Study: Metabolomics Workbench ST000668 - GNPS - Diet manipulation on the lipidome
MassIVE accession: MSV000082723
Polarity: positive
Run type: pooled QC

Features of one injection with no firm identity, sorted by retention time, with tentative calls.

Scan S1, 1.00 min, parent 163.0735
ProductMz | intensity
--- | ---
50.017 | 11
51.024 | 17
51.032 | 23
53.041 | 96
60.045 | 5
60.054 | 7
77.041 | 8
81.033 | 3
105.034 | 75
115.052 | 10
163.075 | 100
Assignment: C10H11O2+; most likely C10H10O2 as [M+H]+. No structure assigned.

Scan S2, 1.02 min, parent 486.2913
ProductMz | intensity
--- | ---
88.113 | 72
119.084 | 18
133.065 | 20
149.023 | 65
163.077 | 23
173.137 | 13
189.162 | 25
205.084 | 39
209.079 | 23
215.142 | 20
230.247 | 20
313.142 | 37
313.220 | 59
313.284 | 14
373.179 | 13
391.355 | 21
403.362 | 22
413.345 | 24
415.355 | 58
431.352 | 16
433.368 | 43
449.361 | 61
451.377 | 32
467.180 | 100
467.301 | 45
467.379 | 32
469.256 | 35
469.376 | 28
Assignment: Fragments with one fitting formula: 88.113 C5H14N+.

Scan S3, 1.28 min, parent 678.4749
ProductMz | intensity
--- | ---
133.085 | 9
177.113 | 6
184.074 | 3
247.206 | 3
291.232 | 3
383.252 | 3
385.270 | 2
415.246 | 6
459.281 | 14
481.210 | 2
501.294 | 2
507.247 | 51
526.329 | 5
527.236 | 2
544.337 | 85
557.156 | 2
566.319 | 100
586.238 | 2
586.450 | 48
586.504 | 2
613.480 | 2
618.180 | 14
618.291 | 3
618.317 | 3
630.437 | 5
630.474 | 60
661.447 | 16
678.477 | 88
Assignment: Precursor loses NH3 to 661.447, CH4S to 630.474.

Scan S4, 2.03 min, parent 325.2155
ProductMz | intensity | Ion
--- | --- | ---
129.074 | 11 | 
131.084 | 42 | 
131.104 | 9 | 
133.096 | 16 | 
137.131 | 15 | C10H17+
141.067 | 31 | 
145.102 | 41 | C11H13+
157.099 | 13 | 
159.085 | 5 | 
159.116 | 38 | C12H15+
169.098 | 10 | 
175.149 | 13 | 
183.109 | 24 | 
189.166 | 10 | 
201.126 | 14 | 
201.163 | 5 | 
243.214 | 8 | 
285.206 | 4 | 
285.218 | 8 | 
303.229 | 100 | 
325.214 | 77 | C20H30NaO2+ precursor
Assignment: The ion is C20H30NaO2+. This ion alone may not settle the call.

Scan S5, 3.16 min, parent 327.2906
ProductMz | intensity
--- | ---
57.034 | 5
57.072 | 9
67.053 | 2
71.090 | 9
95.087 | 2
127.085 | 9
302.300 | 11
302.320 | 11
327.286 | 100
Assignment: Fragments with one fitting formula: 95.087 C7H11+, 57.034 C3H5O+.

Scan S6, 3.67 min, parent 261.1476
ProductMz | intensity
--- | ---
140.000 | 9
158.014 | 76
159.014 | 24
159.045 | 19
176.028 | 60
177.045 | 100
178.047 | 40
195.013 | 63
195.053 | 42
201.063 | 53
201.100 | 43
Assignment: Ion formula probably C16H21O3+. This ion alone may not settle the call. Some main peaks are unassigned, so the spectrum may be mixed.

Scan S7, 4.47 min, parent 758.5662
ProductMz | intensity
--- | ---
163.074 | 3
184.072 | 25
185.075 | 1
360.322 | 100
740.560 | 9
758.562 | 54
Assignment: Ranked ion formulas (unconfirmed): C42H81NO8P+, score 0.35.

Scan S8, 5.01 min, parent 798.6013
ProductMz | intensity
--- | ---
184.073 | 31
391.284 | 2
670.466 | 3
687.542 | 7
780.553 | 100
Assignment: Ion formula probably C45H85NO8P+.

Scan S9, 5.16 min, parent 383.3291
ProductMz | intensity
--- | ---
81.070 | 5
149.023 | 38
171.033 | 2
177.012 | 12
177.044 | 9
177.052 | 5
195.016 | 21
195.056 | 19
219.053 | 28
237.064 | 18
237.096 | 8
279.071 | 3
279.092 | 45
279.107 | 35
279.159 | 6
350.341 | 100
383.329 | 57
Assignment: Ion formula probably C27H43O+. Possibly formed in the source. Some main peaks are unassigned, so the spectrum may be mixed.

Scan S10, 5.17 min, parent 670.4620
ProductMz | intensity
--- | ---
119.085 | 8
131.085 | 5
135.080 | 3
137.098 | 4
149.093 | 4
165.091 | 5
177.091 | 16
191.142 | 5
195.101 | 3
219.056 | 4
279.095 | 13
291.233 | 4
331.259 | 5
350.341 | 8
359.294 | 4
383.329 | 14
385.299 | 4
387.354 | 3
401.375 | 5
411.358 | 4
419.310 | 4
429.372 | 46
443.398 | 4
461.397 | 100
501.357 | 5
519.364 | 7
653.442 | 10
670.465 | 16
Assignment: Ranked ion formulas (unconfirmed): C35H64N3O9+, score 0.18. Fragments with one fitting formula: 119.085 C9H11+.

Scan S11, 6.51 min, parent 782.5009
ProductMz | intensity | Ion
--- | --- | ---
86.097 | 2 | 
124.999 | 4 | 
184.073 | 100 | C5H15NO4P+
184.850 | 1 | 
184.960 | 4 | 
185.066 | 1 | 
185.165 | 1 | 
496.338 | 3 | 
526.326 | 1 | 
758.564 | 8 | 
780.062 | 12 | 
780.547 | 2 | 
Assignment: Ion formula probably C42H73NO10P+.
Structure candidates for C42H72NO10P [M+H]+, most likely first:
- CCCCC=CCCCCCCCC(=O)OCC(COP(=O)([O-])OCC[N+](C)(C)C)OC(=O)CCCC=CCC1C=CC(=O)C1C=CC(O)CCCCC, p=0.17
- CCCCC=CCCCCCCCC(=O)OC(COC(=O)CCCC=CCC1C=CC(=O)C1C=CC(O)CCCCC)COP(=O)([O-])OCC[N+](C)(C)C, p=0.06
- something else, p=0.77

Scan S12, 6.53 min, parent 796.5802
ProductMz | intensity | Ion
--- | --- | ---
184.073 | 31 | C5H15NO4P+
185.076 | 1 | 
579.532 | 3 | C37H71O4+
580.536 | 14 | 
651.526 | 1 | 
737.443 | 1 | 
758.566 | 5 | C42H81NO8P+ (loss of C3H2)
759.572 | 4 | 
779.559 | 2 | C45H80O8P+ (loss of NH3)
782.567 | 8 | C44H81NO8P+ (loss of CH2)
783.570 | 2 | 
784.580 | 6 | 
785.582 | 3 | 
786.583 | 1 | 
792.584 | 45 | 
796.582 | 100 | C45H83NO8P+ precursor
Assignment: Ion formula probably C45H83NO8P+. This scan alone may not settle the call.

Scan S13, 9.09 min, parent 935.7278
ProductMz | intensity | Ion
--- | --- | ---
277.215 | 3 | 
549.487 | 6 | 
573.489 | 4 | 
575.503 | 7 | 
585.444 | 2 | 
587.465 | 3 | 
589.477 | 3 | C35H66NaO5+
599.499 | 8 | 
601.513 | 9 | C37H70NaO4+
611.466 | 9 | 
613.478 | 16 | 
615.497 | 6 | 
646.641 | 2 | 
758.563 | 10 | 
784.577 | 9 | C46H81NaO8+•
825.688 | 2 | 
836.237 | 3 | 
843.706 | 6 | 
860.729 | 8 | C57H96O5+•
867.705 | 8 | 
875.708 | 10 | C55H96NaO6+ (loss of C2H4O2)
884.728 | 11 | 
893.718 | 30 | C55H98NaO7+ (loss of C2H2O)
900.770 | 4 | 
910.576 | 2 | 
910.722 | 76 | 
918.722 | 3 | 
935.726 | 100 | C57H100NaO8+ precursor
Assignment: Ion formula probably C57H100NaO8+.

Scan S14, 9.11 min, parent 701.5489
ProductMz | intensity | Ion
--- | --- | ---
135.116 | 1 | 
147.117 | 3 | 
149.132 | 1 | 
161.132 | 3 | 
175.147 | 2 | 
189.162 | 1 | 
203.180 | 1 | 
215.178 | 1 | 
229.195 | 1 | 
243.210 | 3 | 
247.241 | 2 | 
257.226 | 2 | 
259.241 | 2 | 
273.256 | 1 | 
287.273 | 1 | 
293.209 | 5 | 
311.222 | 5 | C18H31O4+
333.203 | 6 | C18H30NaO4+
369.351 | 100 | 
370.356 | 2 | 
581.542 | 1 | 
634.644 | 6 | 
647.457 | 24 | 
652.657 | 5 | 
679.560 | 3 | 
696.589 | 41 | 
696.683 | 1 | 
701.545 | 83 | C45H74NaO4+ precursor
Assignment: C45H74NaO4+; most likely C45H74O4 as [M+Na]+. No structure assigned. This ion alone may not settle the call.

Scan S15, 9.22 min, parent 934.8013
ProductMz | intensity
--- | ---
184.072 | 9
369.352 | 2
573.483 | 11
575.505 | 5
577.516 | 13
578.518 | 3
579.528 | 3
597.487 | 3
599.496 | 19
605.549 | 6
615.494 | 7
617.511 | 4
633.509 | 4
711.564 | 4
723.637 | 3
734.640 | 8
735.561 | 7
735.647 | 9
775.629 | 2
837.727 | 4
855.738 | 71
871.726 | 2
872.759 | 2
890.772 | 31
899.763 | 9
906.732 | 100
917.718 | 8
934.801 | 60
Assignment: Ion formula probably C57H106NO8+. What was isolated is the M+2 isotope of that ion.
